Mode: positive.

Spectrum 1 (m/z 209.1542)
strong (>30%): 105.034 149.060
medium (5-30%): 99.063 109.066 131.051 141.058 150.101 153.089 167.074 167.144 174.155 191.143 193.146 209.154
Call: Ion C13H21O2+, likely [M+H]+ of C13H20O2; structure open. Some main peaks are unassigned, so the spectrum may be mixed. Observed at 2.5 min.

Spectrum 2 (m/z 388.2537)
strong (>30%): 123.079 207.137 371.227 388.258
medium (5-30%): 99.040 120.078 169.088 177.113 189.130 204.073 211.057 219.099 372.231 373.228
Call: Best ion formula, uncertain: C16H38NO9+. This scan alone may not settle the call. Some main peaks are unassigned, so the spectrum may be mixed. Observed at 2.5 min.

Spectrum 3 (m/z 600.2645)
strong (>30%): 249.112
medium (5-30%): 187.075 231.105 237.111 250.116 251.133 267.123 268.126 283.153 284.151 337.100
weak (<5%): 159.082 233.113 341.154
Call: Likely Lyoniresinol 9'-glucoside, COc1cc(C2c3c(cc(OC)c(O)c3OC)CC(CO)C2COC2OC(CO)C(O)C(O)C2O)cc(OC)c1O or a close isomer (C28H38O13, [M+NH4]+). (p = 0.77). Observed at 2.6 min.
Ranked candidates for C28H38O13 [M+NH4]+: 0.77 Lyoniresinol 9'-glucoside, COc1cc(C2c3c(cc(OC)c(O)c3OC)CC(CO)C2COC2OC(CO)C(O)C(O)C2O)cc(OC)c1O | 0.12 Lyoniresinol 9-glucoside, COc1cc(C2c3c(cc(OC)c(O)c3OC)CC(COC3OC(CO)C(O)C(O)C3O)C2CO)cc(OC)c1O | 0.11 something else
Peaks: 284.151 = C14H22NO5+ | 283.153 = C15H23O5+ | 267.123 = C14H19O5+ | 249.112 = C14H17O4+ | 237.111 = C13H17O4+ | 187.075 = C12H11O2+

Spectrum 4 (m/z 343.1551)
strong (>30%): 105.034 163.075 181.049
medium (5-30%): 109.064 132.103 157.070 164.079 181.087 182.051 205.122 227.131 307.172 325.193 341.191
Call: Ion C20H23O5+, likely [M+H]+ of C20H22O5; structure open. (p = 0.87). Observed at 2.6 min.
Ranked candidates for C20H22O5 [M+H]+: 0.43 Di(propylene glycol) dibenzoate, CC(COCC(C)OC(=O)c1ccccc1)OC(=O)c1ccccc1 | 0.14 3-(3-benzoyloxypropoxy)propyl benzoate, O=C(OCCCOCCCOC(=O)c1ccccc1)c1ccccc1 | 0.07 2-(2-benzoyloxypropoxy)propyl benzoate, CC(COC(=O)c1ccccc1)OCC(C)OC(=O)c1ccccc1 | 0.36 something else
Peaks: 205.122 = C13H17O2+ | 181.087 = C10H13O3+ | 181.049 = C9H9O4+ | 163.075 = C10H11O2+ | 109.064 = C7H9O+ | 105.034 = C7H5O+

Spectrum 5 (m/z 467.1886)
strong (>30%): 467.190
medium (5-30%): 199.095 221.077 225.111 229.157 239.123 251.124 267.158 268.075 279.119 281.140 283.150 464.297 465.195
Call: Best ion formula, uncertain: C21H32NaO10+. Another ion of the same compound would help confirm this. Observed at 2.6 min.

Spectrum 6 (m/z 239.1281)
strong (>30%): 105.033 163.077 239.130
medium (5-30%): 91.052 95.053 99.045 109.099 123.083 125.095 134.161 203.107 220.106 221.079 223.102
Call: Best ion formula, uncertain: C13H19O4+. Some main peaks are unassigned, so the spectrum may be mixed. Observed at 2.6 min.

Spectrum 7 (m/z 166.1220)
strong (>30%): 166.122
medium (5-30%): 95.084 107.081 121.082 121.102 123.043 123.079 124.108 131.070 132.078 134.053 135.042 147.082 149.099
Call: Low-mass fragments fit 121.102 C9H13+. Observed at 2.6 min.

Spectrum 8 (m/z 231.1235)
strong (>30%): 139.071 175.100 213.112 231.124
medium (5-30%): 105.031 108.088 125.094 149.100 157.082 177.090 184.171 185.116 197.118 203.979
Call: The ion is C11H19O5+. This scan alone may not settle the call. Some main peaks are unassigned, so the spectrum may be mixed. Observed at 2.6 min.

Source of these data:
Sample origin: Homo sapiens
Acquired on: maXis
Preparation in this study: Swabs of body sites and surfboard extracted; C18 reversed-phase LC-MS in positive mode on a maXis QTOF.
Sample metadata: material: skin swab: Foot; method: C18 reversed phase, positive mode, maXis
Title: Surferbiome Ireland
Repository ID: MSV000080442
